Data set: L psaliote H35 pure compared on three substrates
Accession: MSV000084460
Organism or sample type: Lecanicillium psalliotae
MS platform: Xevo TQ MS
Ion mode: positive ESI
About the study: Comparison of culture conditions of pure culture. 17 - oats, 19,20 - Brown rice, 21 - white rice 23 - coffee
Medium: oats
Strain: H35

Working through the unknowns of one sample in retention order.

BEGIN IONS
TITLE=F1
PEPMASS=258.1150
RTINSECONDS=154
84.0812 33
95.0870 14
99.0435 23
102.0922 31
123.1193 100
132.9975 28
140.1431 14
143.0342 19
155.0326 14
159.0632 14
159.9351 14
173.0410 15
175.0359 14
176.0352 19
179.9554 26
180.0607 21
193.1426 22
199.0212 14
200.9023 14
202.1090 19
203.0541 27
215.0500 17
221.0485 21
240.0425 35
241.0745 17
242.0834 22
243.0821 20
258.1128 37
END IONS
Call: Fragments with one fitting formula: 140.1431 C9H18N+, 102.0922 C5H12NO+, 84.0812 C5H10N+.

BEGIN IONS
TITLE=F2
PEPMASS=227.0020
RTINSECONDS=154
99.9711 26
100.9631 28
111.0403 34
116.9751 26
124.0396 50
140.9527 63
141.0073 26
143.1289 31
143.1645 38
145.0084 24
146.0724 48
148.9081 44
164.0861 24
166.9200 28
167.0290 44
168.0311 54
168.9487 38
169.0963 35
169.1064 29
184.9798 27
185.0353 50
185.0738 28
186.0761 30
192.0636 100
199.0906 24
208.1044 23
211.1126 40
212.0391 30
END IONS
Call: Unassigned.

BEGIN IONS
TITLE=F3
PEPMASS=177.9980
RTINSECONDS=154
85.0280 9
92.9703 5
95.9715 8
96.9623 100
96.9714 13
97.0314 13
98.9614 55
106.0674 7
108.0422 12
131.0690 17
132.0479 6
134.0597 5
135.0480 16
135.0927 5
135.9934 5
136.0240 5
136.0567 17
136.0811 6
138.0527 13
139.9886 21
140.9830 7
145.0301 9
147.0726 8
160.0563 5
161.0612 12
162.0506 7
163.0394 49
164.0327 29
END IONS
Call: No annotation.

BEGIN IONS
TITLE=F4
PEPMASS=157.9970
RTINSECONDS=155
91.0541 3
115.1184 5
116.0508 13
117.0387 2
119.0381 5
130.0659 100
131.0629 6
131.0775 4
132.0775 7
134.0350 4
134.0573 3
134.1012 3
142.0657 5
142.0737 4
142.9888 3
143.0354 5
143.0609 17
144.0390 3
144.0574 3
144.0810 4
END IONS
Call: Unassigned.

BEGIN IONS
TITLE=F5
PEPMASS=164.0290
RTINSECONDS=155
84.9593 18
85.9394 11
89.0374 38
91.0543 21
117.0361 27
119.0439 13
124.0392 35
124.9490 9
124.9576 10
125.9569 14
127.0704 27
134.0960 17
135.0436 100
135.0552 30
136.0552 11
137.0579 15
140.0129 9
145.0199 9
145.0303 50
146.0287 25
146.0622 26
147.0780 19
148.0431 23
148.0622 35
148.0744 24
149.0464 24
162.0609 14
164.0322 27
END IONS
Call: Fragments with one fitting formula: 91.0543 C7H7+.

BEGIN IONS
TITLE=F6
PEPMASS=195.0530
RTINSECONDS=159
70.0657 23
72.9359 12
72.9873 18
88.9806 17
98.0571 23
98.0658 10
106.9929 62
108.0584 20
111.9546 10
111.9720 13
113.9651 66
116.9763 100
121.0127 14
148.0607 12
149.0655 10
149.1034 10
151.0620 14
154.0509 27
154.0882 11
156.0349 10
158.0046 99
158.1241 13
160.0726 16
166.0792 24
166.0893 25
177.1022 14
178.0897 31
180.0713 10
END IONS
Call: Mass differences fit CO2 to 151.0620. Fragments with one fitting formula: 154.0509 C7H8NO3+, 70.0657 C4H8N+.

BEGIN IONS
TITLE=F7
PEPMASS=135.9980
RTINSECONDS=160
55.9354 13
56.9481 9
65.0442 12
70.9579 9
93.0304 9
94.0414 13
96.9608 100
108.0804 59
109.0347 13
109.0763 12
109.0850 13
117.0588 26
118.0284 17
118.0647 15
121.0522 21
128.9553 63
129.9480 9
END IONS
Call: Unassigned.

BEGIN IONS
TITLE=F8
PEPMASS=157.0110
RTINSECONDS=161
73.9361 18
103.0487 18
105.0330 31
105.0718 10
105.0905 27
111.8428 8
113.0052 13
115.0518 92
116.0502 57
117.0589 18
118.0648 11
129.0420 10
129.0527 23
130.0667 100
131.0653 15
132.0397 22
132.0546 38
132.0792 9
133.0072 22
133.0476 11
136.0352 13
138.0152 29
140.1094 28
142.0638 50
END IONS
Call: Unknown.

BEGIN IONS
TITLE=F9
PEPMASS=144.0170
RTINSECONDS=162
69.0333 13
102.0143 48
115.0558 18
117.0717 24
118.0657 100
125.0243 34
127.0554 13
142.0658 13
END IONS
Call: No confident match or formula.

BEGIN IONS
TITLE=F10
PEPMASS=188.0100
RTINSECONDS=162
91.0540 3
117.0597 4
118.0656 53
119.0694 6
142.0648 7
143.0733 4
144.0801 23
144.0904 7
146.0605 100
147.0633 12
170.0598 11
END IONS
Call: Unknown.

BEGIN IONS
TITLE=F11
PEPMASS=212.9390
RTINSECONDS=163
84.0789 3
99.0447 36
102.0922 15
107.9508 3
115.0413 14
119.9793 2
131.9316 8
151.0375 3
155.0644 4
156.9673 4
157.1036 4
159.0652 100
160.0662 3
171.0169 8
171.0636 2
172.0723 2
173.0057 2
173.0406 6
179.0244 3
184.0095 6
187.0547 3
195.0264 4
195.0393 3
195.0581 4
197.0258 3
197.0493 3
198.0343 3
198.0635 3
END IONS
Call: No confident match or formula.

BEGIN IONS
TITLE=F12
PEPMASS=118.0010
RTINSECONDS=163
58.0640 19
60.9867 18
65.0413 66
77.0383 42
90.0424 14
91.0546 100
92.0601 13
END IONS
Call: Unknown.

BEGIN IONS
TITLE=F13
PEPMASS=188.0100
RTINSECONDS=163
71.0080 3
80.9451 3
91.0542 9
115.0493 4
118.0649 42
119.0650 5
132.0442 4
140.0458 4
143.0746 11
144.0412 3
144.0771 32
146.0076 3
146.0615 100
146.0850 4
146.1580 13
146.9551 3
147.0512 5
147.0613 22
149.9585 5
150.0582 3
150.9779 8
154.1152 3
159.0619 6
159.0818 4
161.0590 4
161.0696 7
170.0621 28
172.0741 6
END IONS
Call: No confident match or formula.

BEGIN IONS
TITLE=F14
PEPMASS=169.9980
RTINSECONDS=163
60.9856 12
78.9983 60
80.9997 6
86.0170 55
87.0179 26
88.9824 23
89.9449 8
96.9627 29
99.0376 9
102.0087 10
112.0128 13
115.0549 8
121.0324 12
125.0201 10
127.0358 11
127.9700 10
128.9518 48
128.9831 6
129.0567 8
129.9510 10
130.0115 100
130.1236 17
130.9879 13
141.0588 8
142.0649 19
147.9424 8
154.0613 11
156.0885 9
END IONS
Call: Unknown.

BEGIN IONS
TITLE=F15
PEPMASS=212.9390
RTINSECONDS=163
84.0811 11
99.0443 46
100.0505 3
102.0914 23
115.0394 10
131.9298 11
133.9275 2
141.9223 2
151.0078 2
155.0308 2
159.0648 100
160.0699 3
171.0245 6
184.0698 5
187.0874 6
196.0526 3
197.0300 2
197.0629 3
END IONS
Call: No confident match or formula.

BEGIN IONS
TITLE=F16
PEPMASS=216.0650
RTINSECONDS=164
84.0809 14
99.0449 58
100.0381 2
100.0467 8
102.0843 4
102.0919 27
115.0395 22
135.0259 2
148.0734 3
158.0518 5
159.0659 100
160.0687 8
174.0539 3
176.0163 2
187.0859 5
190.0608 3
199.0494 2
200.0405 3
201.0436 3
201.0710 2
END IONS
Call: Fragments with one fitting formula: 115.0395 C5H7O3+, 102.0919 C5H12NO+, 99.0449 C5H7O2+.

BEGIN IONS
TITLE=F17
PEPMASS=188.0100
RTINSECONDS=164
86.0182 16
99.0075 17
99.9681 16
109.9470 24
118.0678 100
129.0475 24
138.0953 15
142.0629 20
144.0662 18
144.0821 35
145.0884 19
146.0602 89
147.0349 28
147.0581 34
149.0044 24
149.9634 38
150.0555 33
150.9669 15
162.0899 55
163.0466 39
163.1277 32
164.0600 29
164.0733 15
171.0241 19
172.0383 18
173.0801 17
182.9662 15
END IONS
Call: Fragments with one fitting formula: 99.0075 C4H3O3+.

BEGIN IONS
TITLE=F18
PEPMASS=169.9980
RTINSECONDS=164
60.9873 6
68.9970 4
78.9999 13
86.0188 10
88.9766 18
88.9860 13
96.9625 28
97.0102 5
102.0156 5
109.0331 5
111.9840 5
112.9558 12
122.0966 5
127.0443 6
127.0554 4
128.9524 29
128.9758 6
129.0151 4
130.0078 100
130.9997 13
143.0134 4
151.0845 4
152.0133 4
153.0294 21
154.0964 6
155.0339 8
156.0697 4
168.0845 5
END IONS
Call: No confident match or formula.

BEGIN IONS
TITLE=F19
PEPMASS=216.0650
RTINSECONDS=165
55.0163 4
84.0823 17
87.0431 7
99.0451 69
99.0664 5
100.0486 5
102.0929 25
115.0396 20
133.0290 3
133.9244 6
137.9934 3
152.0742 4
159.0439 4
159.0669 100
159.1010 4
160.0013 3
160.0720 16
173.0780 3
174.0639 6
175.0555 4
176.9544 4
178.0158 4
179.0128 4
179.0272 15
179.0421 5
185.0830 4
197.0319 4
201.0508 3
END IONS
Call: Fragments with one fitting formula: 159.0669 C8H7N4+, 115.0396 C5H7O3+, 99.0664 C3H7N4+.
